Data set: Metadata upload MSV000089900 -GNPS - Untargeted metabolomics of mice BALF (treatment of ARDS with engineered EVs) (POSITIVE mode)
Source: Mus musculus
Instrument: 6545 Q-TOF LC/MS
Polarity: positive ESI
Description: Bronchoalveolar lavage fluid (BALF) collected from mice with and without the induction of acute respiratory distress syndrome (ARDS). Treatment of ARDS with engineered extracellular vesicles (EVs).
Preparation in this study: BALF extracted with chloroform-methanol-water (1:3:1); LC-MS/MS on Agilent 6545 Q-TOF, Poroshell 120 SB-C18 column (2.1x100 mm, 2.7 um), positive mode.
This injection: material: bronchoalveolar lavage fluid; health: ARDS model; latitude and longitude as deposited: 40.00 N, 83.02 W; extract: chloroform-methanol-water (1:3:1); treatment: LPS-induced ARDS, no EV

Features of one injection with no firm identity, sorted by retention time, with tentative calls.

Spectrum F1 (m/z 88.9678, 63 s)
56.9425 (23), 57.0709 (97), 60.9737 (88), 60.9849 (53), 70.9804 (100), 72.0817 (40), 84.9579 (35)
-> Likely inorganic or metal-containing ion. This scan alone may not settle the call.

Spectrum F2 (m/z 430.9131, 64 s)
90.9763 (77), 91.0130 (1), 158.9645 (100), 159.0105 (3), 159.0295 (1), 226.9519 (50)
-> Likely inorganic or metal-containing ion.

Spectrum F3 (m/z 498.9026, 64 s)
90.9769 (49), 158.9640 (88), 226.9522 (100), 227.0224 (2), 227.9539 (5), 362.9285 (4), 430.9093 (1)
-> Likely salt cluster ion: C7H3O10F6Na6+.
